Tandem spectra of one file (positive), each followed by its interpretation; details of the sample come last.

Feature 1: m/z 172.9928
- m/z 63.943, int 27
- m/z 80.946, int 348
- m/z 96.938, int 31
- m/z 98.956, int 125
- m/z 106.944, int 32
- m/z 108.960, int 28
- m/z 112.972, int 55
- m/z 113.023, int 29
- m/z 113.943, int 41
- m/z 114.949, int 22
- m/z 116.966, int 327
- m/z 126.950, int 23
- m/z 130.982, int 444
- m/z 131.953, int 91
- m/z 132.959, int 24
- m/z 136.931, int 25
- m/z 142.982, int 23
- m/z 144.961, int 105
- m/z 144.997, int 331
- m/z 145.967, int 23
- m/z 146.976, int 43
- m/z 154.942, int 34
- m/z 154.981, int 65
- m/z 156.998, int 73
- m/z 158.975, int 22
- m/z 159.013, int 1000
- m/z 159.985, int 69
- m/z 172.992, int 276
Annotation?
Reads as inorganic or metal-containing ion. Estimated probability 0.80. The spectrum may be mixed. Retention 239 s. Collision energy 40.

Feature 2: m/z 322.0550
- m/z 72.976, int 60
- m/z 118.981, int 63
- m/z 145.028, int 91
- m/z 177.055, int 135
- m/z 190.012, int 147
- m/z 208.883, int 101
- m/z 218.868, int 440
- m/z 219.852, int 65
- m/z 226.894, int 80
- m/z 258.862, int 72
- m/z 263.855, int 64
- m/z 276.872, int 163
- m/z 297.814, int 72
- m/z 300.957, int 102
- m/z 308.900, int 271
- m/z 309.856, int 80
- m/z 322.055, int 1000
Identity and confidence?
Composition C10H13KN5O5+; not identified further. This ion alone may not settle the call. Retention 239 s. Collision energy 40.

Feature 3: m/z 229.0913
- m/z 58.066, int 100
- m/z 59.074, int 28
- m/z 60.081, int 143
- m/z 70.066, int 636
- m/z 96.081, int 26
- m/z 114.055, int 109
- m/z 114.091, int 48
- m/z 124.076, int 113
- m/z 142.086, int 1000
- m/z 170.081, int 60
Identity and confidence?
No formula scored well. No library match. The spectrum may be mixed. Retention 238 s. Collision energy 40.

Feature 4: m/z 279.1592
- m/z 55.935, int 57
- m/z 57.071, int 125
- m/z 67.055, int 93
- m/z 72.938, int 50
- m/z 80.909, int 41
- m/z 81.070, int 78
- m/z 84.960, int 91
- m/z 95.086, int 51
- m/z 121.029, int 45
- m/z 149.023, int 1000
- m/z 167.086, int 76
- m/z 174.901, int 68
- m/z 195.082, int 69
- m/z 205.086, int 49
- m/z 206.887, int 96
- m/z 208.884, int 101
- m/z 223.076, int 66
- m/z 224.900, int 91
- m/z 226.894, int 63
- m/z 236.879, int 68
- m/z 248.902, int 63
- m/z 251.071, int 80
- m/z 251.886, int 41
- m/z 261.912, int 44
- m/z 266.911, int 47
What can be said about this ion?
[M+H]+ of C16H22O4; a weak lead is Dibutyl phthalate, CCCCOC(=O)c1ccccc1C(=O)OCCCC or something close to it. Estimated probability 0.58. The spectrum may be mixed. Retention 238 s. Collision energy 40.
Annotated peaks: 205.086 = C12H13O3+ (C4H10O lost); 195.082 = C14H11O+ (C2H12O3 lost); 167.086 = C13H11+; 149.023 = C8H5O3+; 121.029 = C7H5O2+; 95.086 = C7H11+; 81.070 = C6H9+; 67.055 = C5H7+; 57.071 = C4H9+
Chance of each structure for C16H22O4 [M+H]+: Dibutyl phthalate, CCCCOC(=O)c1ccccc1C(=O)OCCCC, p=58%; Diisobutyl phthalate, CC(C)COC(=O)c1ccccc1C(=O)OCC(C)C, p=8%; Butyl isobutyl phthalate, CCCCOC(=O)c1ccccc1C(=O)OCC(C)C, p=5%; Octyl hydrogen phthalate, CCCCCCCCOC(=O)c1ccccc1C(=O)O, p=4%; none of these, p=25%

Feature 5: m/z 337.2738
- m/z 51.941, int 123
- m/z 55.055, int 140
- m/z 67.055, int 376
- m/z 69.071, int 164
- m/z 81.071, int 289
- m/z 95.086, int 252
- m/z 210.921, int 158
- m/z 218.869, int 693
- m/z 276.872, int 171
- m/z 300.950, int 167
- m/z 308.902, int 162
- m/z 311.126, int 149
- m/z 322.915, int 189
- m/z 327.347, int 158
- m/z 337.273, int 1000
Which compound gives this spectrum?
Composition C21H37O3+; not identified further. The spectrum may be mixed. Retention 239 s. Collision energy 40.

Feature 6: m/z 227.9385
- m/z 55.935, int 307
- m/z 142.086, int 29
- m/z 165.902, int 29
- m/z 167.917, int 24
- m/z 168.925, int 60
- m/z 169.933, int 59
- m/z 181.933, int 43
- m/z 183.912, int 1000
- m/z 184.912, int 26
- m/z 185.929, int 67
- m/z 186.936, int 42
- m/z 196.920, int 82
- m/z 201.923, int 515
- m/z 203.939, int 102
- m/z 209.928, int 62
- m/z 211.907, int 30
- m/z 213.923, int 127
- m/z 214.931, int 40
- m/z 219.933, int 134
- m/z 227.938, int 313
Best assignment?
Reads as inorganic or metal-containing ion. Estimated probability 0.80. Retention 237 s. Collision energy 40.

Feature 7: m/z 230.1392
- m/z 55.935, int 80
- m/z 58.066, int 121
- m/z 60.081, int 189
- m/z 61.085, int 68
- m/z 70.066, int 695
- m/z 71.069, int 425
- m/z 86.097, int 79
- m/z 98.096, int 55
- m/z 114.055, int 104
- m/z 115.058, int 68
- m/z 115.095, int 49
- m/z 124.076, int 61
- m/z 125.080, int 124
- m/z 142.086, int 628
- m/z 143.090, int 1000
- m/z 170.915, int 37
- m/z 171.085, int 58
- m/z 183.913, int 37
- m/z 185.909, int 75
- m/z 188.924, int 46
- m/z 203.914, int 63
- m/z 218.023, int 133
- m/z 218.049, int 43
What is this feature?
Composition C11H20NO4+; not identified further. May be an in-source fragment. Estimated probability 0.94. The spectrum may be mixed. Retention 237 s. Collision energy 40.
Annotated peaks: 142.086 = C7H12NO2+ (C4H8O2 lost); 124.076 = C7H10NO+; 114.055 = C5H8NO2+; 98.096 = C6H12N+; 86.097 = C5H12N+; 70.066 = C4H8N+; 60.081 = C3H10N+; 58.066 = C3H8N+

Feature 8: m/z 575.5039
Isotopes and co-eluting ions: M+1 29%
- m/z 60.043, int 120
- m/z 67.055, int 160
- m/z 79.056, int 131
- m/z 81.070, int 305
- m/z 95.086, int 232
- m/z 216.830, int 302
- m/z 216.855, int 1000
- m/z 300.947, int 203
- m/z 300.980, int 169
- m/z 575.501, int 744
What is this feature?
By mass alone: 95.086 C7H11+, 81.070 C6H9+, 67.055 C5H7+. No formula scored well. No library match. Retention 238 s. Collision energy 40.

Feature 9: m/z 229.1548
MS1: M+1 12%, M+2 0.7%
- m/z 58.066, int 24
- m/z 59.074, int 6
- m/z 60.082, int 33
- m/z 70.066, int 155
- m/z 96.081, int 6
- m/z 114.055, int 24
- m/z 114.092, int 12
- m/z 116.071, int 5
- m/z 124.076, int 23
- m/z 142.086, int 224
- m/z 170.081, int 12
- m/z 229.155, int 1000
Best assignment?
[M]+ of C11H21N2O3, probably Tmap, CC(C(=O)N1CCCC1C(=O)[O-])[N+](C)(C)C. Estimated probability 0.71. Retention 239 s. Collision energy 40.
Annotated peaks: 229.155 = precursor; 170.081 = C8H12NO3+ (C3H9N lost); 142.086 = C7H12NO2+ (C4H9NO lost); 124.076 = C7H10NO+; 114.092 = C6H12NO+; 114.055 = C5H8NO2+; 70.066 = C4H8N+ pyrrolinium (proline/pyrrolidine immonium); 60.082 = C3H10N+ protonated trimethylamine; 58.066 = C3H8N+
Chance of each structure for C11H20N2O3 [M]+: Tmap, CC(C(=O)N1CCCC1C(=O)[O-])[N+](C)(C)C, p=71%; none of these, p=29%

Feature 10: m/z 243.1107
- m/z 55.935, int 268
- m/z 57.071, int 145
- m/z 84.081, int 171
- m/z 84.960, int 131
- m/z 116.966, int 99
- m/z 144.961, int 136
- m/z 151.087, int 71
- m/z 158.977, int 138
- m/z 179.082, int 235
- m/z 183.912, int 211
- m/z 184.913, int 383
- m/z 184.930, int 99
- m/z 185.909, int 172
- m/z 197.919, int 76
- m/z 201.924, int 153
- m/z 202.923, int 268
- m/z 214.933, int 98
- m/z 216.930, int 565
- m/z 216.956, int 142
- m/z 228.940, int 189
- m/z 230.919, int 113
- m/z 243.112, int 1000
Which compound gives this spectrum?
Composition C12H16N2NaO2+; not identified further. This ion alone may not settle the call. The spectrum may be mixed. Retention 238 s. Collision energy 40.

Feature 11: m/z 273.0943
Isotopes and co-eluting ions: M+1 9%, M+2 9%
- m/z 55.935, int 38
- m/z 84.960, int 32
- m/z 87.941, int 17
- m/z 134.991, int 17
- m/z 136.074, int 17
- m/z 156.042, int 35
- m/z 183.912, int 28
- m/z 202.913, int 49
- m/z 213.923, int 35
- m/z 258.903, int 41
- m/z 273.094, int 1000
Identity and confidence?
Reads as inorganic or metal-containing ion. Estimated probability 0.80. Retention 238 s. Collision energy 40.

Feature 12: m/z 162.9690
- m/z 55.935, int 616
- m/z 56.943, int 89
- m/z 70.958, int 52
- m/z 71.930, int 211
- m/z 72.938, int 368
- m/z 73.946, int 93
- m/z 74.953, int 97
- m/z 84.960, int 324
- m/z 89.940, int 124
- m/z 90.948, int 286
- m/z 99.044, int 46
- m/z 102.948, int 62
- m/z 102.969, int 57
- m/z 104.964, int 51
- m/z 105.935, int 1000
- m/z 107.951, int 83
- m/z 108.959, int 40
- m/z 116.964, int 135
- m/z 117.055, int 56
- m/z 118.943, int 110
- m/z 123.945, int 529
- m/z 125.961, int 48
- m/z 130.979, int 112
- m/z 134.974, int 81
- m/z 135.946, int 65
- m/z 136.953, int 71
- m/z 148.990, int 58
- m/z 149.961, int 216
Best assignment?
Reads as inorganic or metal-containing ion. Estimated probability 0.80. The spectrum may be mixed. Retention 238 s. Collision energy 40.

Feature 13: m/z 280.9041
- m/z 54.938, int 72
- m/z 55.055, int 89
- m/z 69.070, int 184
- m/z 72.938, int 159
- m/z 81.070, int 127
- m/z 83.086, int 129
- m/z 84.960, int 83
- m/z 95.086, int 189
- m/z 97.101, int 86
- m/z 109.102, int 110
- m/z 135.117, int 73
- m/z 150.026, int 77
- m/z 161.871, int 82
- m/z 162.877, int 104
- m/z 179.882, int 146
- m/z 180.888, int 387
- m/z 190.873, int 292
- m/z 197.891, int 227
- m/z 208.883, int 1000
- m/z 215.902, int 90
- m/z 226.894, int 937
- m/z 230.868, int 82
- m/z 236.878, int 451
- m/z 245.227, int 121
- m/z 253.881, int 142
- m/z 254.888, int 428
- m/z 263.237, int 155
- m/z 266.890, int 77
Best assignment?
Reads as inorganic or metal-containing ion. Estimated probability 0.80. The spectrum may be mixed. Retention 237 s. Collision energy 40.

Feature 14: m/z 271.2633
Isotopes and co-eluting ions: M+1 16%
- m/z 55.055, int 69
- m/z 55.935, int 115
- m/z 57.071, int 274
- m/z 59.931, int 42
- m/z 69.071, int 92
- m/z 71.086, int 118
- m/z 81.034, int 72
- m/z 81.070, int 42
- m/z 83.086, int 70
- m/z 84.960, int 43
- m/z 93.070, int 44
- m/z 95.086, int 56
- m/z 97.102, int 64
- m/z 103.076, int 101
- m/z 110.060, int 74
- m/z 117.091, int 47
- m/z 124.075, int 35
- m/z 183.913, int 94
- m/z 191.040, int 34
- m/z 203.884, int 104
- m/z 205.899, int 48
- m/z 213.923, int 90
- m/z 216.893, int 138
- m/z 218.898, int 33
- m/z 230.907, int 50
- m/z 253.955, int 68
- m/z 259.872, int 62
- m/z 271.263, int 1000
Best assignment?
Ion C17H35O2+, likely [M+H]+ of C17H34O2; structure open. Retention 238 s. Collision energy 40.

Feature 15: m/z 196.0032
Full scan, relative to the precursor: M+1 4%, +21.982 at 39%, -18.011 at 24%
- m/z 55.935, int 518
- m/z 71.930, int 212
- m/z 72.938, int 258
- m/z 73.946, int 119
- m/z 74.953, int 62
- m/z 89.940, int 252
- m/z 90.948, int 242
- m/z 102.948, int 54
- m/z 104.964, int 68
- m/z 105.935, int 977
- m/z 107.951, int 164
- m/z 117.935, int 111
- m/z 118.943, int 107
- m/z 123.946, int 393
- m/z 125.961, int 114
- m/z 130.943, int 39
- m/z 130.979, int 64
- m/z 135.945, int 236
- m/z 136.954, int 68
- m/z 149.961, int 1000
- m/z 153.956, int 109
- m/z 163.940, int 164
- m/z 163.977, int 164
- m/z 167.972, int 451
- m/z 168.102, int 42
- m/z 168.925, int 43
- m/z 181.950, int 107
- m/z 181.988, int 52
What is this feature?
Reads as inorganic or metal-containing ion. Estimated probability 0.80. Retention 239 s. Collision energy 40.

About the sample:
Species: Triticum aestivum
Acquired on: Thermo Q Exactive HF-X Orbitrap
Method: positive polarity, C18
Strain: Zhoumai 22
Extract: 80% methanol
Material: grain
This injection: cultivar: ZM22; chromatography: Reversed phase; Thermo Hypersil GOLD C18 (100 x 2.1mm, 1.9um)
Project: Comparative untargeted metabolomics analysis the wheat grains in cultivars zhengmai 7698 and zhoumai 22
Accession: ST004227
